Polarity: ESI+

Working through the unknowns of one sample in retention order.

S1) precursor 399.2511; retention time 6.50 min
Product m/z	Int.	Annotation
55.055	3772	C4H7+
57.070	7710	C4H9+ from *CCCC
83.086	3743	C6H11+
98.984	1915	H4O4P+
101.096	5293	C6H13O+ from *CCOCCCC
125.000	481	C2H6O4P+
143.011	1902	C2H8O5P+
199.073	10000	C6H16O5P+
299.161	3679	C12H28O6P+ from *OP(=O)(OCCOCCCC)OCCOCCCC
399.248	562	precursor
Annotation: [M+H]+ of C18H39O7P, probably Tri(butoxyethyl)phosphate, CCCCOCCOP(=O)(OCCOCCCC)OCCOCCCC.
Structure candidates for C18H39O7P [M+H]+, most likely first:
- Tri(butoxyethyl)phosphate, CCCCOCCOP(=O)(OCCOCCCC)OCCOCCCC (0.86)
- other (0.14)

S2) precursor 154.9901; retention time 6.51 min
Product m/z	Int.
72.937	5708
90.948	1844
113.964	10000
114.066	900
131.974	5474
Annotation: Likely inorganic or metal-containing ion.

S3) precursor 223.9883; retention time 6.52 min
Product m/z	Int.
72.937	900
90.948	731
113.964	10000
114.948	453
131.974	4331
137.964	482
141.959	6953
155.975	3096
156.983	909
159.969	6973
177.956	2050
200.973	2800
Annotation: Likely inorganic or metal-containing ion.

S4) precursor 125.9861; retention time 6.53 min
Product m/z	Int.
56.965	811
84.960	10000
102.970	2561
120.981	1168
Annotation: Probably not a sample metabolite as such: calcium adduct ion, CaC3H4NO2+.

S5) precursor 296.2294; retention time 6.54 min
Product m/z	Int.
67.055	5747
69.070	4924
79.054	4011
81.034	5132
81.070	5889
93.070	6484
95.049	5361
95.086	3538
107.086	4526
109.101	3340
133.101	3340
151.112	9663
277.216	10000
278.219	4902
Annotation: Tentatively the lipid FA 18:3;O (C18H30O3, [M+H]+). The selected precursor is its M+1 isotope peak.

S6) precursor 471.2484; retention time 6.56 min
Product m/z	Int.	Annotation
55.055	471	C4H7+
69.070	795	C5H9+
81.070	1755	C6H9+
83.086	717	C6H11+
90.977	490
95.086	1572	C7H11+
109.102	535	C8H13+
134.982	10000	CH5NaO4P+
135.117	411	C10H15+
150.001	476
232.915	444
337.273	2622
359.258	624	C21H36NaO3+
471.247	2690	precursor
Annotation: [M+Na]+ of C22H41O7P; a weak lead is CCCCCC=CCC=CCCCCCCCC(=O)OCC(O)COP(=O)(O)OC or something close to it. Likely class: Glycerophospholipids.
Structure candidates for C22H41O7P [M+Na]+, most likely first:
- CCCCCC=CCC=CCCCCCCCC(=O)OCC(O)COP(=O)(O)OC (0.52)
- CCCCCC=CCC=CCCCCCCCC(=O)OC(CO)COP(=O)(O)OC (in silico) (0.06)
- other (0.42)

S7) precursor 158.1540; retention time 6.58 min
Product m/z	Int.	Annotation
55.935	431
57.070	651	C4H9+
64.978	353
90.977	2307
102.055	168
102.091	3833	C5H12NO+ (loss of C4H8)
112.112	485	C7H14N+ (loss of C2H6O)
116.107	182	C6H14NO+ (loss of C3H6)
117.960	329
125.003	162
128.951	511
135.946	245
146.961	448
158.154	10000	precursor
Annotation: C9H20NO+; most likely C9H19NO as [M+H]+. No structure assigned.

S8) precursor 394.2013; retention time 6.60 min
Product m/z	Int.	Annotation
81.070	219	C6H9+
226.122	212	C15H16NO+
334.144	773	C21H20NO3+ (loss of C3H8O)
348.157	220
350.139	1791	C21H20NO4+ (loss of C3H8)
351.145	449
362.175	229	C23H24NO3+ (loss of CH4O)
364.156	393	C22H22NO4+ (loss of C2H6)
365.163	490	C22H23NO4+•
366.170	300	C22H24NO4+ (loss of C2H4)
378.170	776	C23H24NO4+ (loss of CH4)
379.178	3625	C23H25NO4+•
380.184	444
394.202	10000	precursor
Annotation: Best ion formula, uncertain: C24H28NO4+.

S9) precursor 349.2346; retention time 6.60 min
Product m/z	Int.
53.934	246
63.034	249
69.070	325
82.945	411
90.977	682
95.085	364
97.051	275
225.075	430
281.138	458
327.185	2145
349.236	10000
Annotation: Best ion formula, uncertain: C19H34NaO4+. This ion alone may not settle the call.

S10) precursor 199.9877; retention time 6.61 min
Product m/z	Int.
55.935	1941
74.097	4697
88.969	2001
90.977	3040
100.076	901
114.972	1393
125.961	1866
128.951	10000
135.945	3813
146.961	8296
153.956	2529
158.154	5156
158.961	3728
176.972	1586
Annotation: Likely inorganic or metal-containing ion.

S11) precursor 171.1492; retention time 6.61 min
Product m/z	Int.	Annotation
55.055	402	C4H7+
72.045	5225	C3H6NO+ (loss of C6H13N)
83.086	1357	C6H11+ (loss of C3H8N2O)
88.953	8320
89.071	8091	C3H9N2O+ (loss of C6H10)
89.940	411
100.112	4443	C6H14N+ (loss of C3H5NO)
106.963	2072
124.974	1245
130.061	500
130.966	977
147.990	406
148.977	2494
171.149	10000	precursor
Annotation: C9H19N2O+; most likely C9H18N2O as [M+H]+. No structure assigned.
Structure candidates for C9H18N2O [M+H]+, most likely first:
- 3-Cyclohexyl-1,1-dimethylurea, CN(C)C(=O)NC1CCCCC1 (0.32)
- 1-Cyclohexyl-3-ethylurea, CCNC(=O)NC1CCCCC1 (0.04)
- other (0.64)

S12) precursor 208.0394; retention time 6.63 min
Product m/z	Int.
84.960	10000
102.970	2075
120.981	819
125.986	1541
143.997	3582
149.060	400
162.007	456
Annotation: Probably not a sample metabolite as such: calcium adduct ion, CaC7H10N3O2+.

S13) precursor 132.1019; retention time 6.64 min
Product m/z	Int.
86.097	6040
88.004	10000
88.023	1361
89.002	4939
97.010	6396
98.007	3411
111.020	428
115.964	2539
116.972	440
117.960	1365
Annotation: The ion is C6H14NO2+. Some main peaks are unassigned, so the spectrum may be mixed.

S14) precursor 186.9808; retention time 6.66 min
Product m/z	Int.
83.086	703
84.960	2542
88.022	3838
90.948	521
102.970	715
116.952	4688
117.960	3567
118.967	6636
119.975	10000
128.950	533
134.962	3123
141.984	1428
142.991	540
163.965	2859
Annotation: Likely inorganic or metal-containing ion.

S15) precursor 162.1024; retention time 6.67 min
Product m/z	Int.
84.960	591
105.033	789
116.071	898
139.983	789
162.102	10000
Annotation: Best ion formula, uncertain: C9H12N3+.

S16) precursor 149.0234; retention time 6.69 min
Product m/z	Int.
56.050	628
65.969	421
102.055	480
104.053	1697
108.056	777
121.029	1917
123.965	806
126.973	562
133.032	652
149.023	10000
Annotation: Best ion formula, uncertain: C8H5O3+.

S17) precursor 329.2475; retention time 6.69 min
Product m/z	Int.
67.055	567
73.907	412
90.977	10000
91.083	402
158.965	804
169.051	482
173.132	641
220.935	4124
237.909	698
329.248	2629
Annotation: The ion is C22H33O2+. A better scan would help confirm this. Some main peaks are unassigned, so the spectrum may be mixed.

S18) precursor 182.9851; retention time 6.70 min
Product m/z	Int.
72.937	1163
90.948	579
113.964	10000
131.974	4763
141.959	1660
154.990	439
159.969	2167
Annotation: Likely inorganic or metal-containing ion.

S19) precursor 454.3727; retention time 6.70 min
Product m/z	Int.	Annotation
57.070	1029	C4H9+
63.042	404
71.086	2732	C5H11+
85.101	1869	C6H13+
89.060	10000	C4H9O2+
90.977	691
97.101	699	C7H13+
97.950	518
133.086	4551	C6H13O3+
177.112	673	C8H17O4+
243.232	568	C15H31O2+
282.279	2258
283.176	947	C12H27O7+
437.348	927	C23H49O7+ (loss of NH3)
Annotation: [M+NH4]+ of C23H48O7; a weak lead is CCCCCCCCCCCOCCOCCOCCOCCOCCOCCO or something close to it. Likely class: Organooxygen compounds.
Structure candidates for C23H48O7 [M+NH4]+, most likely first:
- CCCCCCCCCCCOCCOCCOCCOCCOCCOCCO (0.65)
- other (0.35)

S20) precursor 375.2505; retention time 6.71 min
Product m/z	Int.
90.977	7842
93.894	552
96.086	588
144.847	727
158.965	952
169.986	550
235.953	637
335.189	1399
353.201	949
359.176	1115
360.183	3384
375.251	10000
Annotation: Best ion formula, uncertain: C23H35O4+. A better scan would help confirm this. Some main peaks are unassigned, so the spectrum may be mixed.

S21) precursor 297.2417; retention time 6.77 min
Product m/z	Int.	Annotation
67.055	1985	C5H7+
71.086	10000	C5H11+
81.070	4399	C6H9+
95.086	3545	C7H11+
99.080	8794	C6H11O+
109.101	1821	C8H13+
121.101	1467	C9H13+
147.117	5186	C11H15+
163.148	2109	C12H19+
165.128	1973	C11H17O+
232.928	2474
250.938	1381
261.221	1902	C18H29O+ (loss of 2 H2O)
279.232	4822	C18H31O2+ (loss of H2O)
Annotation: Tentatively the lipid FA 18:2;O (C18H32O3, [M+H]+).

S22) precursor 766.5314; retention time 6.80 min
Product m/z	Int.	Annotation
57.070	1669	C4H9+
71.086	3333	C5H11+
85.101	2461	C6H13+
87.044	3208	C4H7O2+
89.060	10000	C4H9O2+
121.065	598	C8H9O+
133.086	5967	C6H13O3+
147.079	536
165.092	749	C10H13O2+
175.097	576	C8H15O4+
177.112	1940	C8H17O4+
247.206	1835	C17H27O+
291.232	2240	C19H31O2+
637.476	573
Annotation: [M+NH4]+ of C39H72O13; a weak lead is CCCCCCCCCc1ccc(OCCOCCOCCOCCOCCOCCOCCOCCOCCOCCOCCOCCO)cc1 or something close to it. Likely class: Phenol ethers.
Structure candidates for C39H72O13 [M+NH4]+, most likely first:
- CCCCCCCCCc1ccc(OCCOCCOCCOCCOCCOCCOCCOCCOCCOCCOCCOCCO)cc1 (0.34)
- CCCCCCC(C)(C)c1ccc(OCCOCCOCCOCCOCCOCCOCCOCCOCCOCCOCCOCCO)cc1 (0.10)
- CCC(C)CCC(CC)c1ccc(OCCOCCOCCOCCOCCOCCOCCOCCOCCOCCOCCOCCO)cc1 (0.06)
- CCCCC(CCCC)c1ccc(OCCOCCOCCOCCOCCOCCOCCOCCOCCOCCOCCOCCO)cc1 (0.03)
- other (0.47)

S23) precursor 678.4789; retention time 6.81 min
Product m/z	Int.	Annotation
57.070	2377	C4H9+
71.086	3079	C5H11+
85.101	1565	C6H13+
87.044	1830	C4H7O2+
89.060	10000	C4H9O2+
121.065	1542	C8H9O+
131.070	693	C6H11O3+
133.086	6675	C6H13O3+
147.081	511	C10H11O+
165.091	648	C10H13O2+
177.112	1619	C8H17O4+
209.117	474	C12H17O3+
247.206	2010	C17H27O+
291.231	2250	C19H31O2+
Annotation: [M+NH4]+ of C35H64O11; a weak lead is CC(C)CCCCCCc1ccc(OCCOCCOCCOCCOCCOCCOCCOCCOCCOCCO)cc1 or something close to it. Likely class: Phenol ethers.
Structure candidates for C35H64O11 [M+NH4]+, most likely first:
- CCCCCCCCCc1ccc(OCCOCCOCCOCCOCCOCCOCCOCCOCCOCCO)cc1 (0.29)
- CCCCCCC(C)(C)c1ccc(OCCOCCOCCOCCOCCOCCOCCOCCOCCOCCO)cc1 (0.14)
- CC(C)C(C)CC(C)(C)c1ccc(OCCOCCOCCOCCOCCOCCOCCOCCOCCOCCO)cc1 (0.06)
- CC(C)CCCCCCc1ccc(OCCOCCOCCOCCOCCOCCOCCOCCOCCOCCO)cc1 (0.03)
- other (0.48)

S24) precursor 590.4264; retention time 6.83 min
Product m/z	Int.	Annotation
57.071	1945	C4H9+
71.086	3640	C5H11+
85.101	1962	C6H13+
87.044	751	C4H7O2+
89.060	10000
100.071	492
121.065	2289	C8H9O+
133.086	6118
147.080	570	C10H11O+
165.092	828	C10H13O2+
177.113	1659
247.205	1940	C17H27O+
291.231	2369	C19H31O2+
401.111	482
Annotation: [M+NH4]+ of C31H56O9; a weak lead is CCCCCCCCCc1ccc(OCCOCCOCCOCCOCCOCCOCCOCCO)cc1 or something close to it.
Structure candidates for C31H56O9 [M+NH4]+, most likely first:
- CCCCCCCCCc1ccc(OCCOCCOCCOCCOCCOCCOCCOCCO)cc1 (0.36)
- CCCCCCC(C)(C)c1ccc(OCCOCCOCCOCCOCCOCCOCCOCCO)cc1 (0.07)
- CCC(C)CCC(CC)c1ccc(OCCOCCOCCOCCOCCOCCOCCOCCO)cc1 (0.03)
- other (0.54)

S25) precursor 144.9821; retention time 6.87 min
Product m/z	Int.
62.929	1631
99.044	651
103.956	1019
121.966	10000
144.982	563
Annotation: Likely inorganic or metal-containing ion.

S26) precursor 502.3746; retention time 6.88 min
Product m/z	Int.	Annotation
57.070	2646	C4H9+
71.086	5103	C5H11+
85.101	3833	C6H13+
89.060	10000
90.977	3940
121.065	4998	C8H9O+
133.086	7383
165.091	3557	C10H13O2+
177.112	955
220.935	1459
247.205	1096	C17H27O+
291.231	3047
359.208	2820	C18H31O7+
485.348	1395	C27H49O7+ (loss of NH3)
Annotation: [M+NH4]+ of C27H48O7; a weak lead is CCCCCCCCCc1ccc(OCCOCCOCCOCCOCCOCCO)cc1 or something close to it. Likely class: Benzene and substituted derivatives.
Structure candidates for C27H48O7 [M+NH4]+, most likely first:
- CCCCCCC(C)(C)c1ccc(OCCOCCOCCOCCOCCOCCO)cc1 (0.21)
- CCCCCCCCCc1ccc(OCCOCCOCCOCCOCCOCCO)cc1 (0.14)
- other (0.65)

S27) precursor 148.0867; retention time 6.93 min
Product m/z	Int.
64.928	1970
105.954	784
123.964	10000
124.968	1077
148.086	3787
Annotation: Best ion formula, uncertain: C8H10N3+. A better scan would help confirm this. Some main peaks are unassigned, so the spectrum may be mixed.

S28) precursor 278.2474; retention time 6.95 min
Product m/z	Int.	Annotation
67.055	5439	C5H7+
72.045	10000	C3H6NO+
79.054	2512	C6H7+
80.948	8101
81.070	6758	C6H9+
90.977	2910
93.070	4207	C7H9+
95.085	5537	C7H11+
107.086	2888	C8H11+
109.101	3203	C8H13+
142.123	2651	C8H16NO+
149.024	2671
149.133	2781	C11H17+
278.248	3289	precursor
Annotation: Best ion formula, uncertain: C18H32NO+.

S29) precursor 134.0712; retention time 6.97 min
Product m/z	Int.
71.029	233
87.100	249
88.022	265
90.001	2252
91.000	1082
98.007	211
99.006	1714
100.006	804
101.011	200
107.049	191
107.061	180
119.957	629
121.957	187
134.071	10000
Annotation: The ion is C7H8N3+. A better scan would help confirm this.
